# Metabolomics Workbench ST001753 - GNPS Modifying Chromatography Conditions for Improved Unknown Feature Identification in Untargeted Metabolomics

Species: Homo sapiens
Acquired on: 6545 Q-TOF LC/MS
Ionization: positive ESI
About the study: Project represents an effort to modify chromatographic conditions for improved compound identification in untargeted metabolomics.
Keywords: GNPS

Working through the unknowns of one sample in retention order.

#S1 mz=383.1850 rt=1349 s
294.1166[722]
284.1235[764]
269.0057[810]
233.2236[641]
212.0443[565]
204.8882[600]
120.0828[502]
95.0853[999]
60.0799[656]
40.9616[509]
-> Fragments with one fitting formula: 95.0853 C7H11+, 60.0799 C3H10N+.

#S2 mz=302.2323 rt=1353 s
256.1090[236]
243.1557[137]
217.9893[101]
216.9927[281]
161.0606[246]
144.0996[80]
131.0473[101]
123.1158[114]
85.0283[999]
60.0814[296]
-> Probably CAR 9:0, C16H31NO4, as [M+H]+. Confidence 0.71.
Assigned peaks: 60.0814: C3H10N+; 85.0283: C4H5O2+; 123.1158: C9H15+

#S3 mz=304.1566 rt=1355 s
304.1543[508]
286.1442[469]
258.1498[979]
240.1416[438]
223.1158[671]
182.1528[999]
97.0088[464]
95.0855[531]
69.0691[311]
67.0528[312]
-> Mass differences fit H2O to 286.1442, CH2O2 to 258.1498. Fragments with one fitting formula: 95.0855 C7H11+, 69.0691 C5H9+.

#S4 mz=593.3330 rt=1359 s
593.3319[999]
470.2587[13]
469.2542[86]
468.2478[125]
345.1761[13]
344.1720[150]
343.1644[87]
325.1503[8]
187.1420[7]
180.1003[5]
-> Ion C33H45N4O6+, likely [M+H]+ of C33H44N4O6; structure open. Confidence 0.74.
Possible structures for C33H44N4O6 [M+H]+ (probability): CCC1=C(C)C(Cc2[nH]c(C=C3N=C(CC4NC(=O)C(C)C4CC)C(C)=C3CCC(=O)O)c(CCC(=O)O)c2C)NC1=O (in silico): 0.19; something else: 0.81
Assigned peaks: 325.1503: C14H21N4O5+; 343.1644: C19H23N2O4+; 344.1720: C19H24N2O4+•; 468.2478: C26H34N3O5+; 469.2542: C26H35N3O5+•; 593.3319: C33H45N4O6+ (precursor)

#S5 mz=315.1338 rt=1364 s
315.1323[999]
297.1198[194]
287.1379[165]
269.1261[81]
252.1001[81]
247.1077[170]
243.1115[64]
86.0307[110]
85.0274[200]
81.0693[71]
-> Ion C17H19N2O4+, likely [M+H]+ of C17H18N2O4; structure open.

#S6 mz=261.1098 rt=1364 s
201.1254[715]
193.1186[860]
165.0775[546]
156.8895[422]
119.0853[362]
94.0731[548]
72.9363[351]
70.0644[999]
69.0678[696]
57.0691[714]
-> Fragments with one fitting formula: 119.0853 C9H11+, 70.0644 C4H8N+, 57.0691 C4H9+.

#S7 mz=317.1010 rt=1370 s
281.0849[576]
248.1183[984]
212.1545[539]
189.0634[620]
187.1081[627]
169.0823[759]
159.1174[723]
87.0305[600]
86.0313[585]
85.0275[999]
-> Fragments with one fitting formula: 85.0275 C4H5O2+.

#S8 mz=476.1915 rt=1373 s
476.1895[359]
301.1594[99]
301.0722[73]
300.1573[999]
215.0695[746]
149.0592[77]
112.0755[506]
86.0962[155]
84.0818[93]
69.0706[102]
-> Ion C24H30NO9+, likely [M+H]+ of C24H29NO9; structure open. Confidence 0.83.
Assigned peaks: 69.0706: C5H9+; 86.0962: C5H12N+; 112.0755: C6H10NO+; 149.0592: C9H9O2+; 215.0695: C13H11O3+; 300.1573: C18H22NO3+; 476.1895: C24H30NO9+ (precursor)

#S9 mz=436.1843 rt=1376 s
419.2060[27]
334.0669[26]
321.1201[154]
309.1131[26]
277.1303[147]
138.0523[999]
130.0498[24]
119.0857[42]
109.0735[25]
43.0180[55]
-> Ranked ion formulas (unconfirmed): C17H31N3O8P+ 0.17. Fragments with one fitting formula: 43.0180 C2H3O+.

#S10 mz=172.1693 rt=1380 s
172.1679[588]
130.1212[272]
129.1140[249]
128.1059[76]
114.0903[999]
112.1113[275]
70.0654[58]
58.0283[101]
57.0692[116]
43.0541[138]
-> [M+H]+ of C10H21NO; best candidate, uncertain: WS-23, CNC(=O)C(C)(C(C)C)C(C)C. Confidence 0.64.
Possible structures for C10H21NO [M+H]+ (probability): WS-23, CNC(=O)C(C)(C(C)C)C(C)C: 0.64; CCC(CC)(C(=O)NC)C(C)C (in silico): 0.03; something else: 0.33
Assigned peaks: 43.0541: C3H7+; 57.0692: C4H9+; 58.0283: C2H4NO+; 70.0654: C4H8N+; 112.1113: C7H14N+ loss of C3H8O; 114.0903: C6H12NO+ loss of C4H10; 128.1059: C7H14NO+ loss of C3H8; 172.1679: C10H22NO+ (precursor)

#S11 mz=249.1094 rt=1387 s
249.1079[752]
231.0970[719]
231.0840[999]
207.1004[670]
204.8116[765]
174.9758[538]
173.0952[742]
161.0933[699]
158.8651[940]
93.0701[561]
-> Fragments with one fitting formula: 93.0701 C7H9+.

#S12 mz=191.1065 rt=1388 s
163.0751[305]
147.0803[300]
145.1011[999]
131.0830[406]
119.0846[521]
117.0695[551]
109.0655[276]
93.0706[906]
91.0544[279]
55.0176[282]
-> Ion C12H15O2+, likely [M+H]+ of C12H14O2; structure open. Confidence 0.77.
Possible structures for C12H14O2 [M+H]+ (probability): Ligustilide, CCCC=C1OC(=O)C2=C1CCC=C2: 0.47; CCC=Cc1oc(O)c2c1CCC=C2: 0.04; something else: 0.49
Assigned peaks: 55.0176: C3H3O+; 91.0544: C7H7+; 93.0706: C7H9+ loss of C5H6O2; 109.0655: C7H9O+ loss of C5H6O; 117.0695: C9H9+ loss of C3H6O2; 119.0846: C9H11+ loss of C3H4O2; 145.1011: C11H13+ loss of CH2O2; 147.0803: C10H11O+ loss of C2H4O; 163.0751: C10H11O2+ loss of C2H4

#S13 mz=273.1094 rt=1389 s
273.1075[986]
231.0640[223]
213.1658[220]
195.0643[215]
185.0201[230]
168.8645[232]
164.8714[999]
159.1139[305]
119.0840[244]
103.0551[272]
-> Ion formula C14H18NaO4+; adduct and structure open. This ion alone may not settle the call.

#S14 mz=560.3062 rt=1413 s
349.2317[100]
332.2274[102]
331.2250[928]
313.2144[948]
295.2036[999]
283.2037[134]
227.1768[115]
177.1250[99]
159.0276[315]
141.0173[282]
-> Ion C27H46NO11+, likely [M+NH4]+ of C27H42O11; structure open. Confidence 0.78.
Possible structures for C27H42O11 [M+NH4]+ (probability): CC12CCC(O)CC1CCC1C2C(O)CC2(C)C1CCC2(O)C(=O)COC1OC(C(=O)O)C(O)C(O)C1O: 0.14; something else: 0.86
Assigned peaks: 141.0173: C6H5O4+; 159.0276: C6H7O5+; 283.2037: C20H27O+; 295.2036: C21H27O+; 331.2250: C21H31O3+

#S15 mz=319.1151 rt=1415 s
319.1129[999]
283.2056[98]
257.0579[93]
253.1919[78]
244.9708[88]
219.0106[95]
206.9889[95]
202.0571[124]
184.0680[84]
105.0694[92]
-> Fragments with one fitting formula: 105.0694 C8H9+.
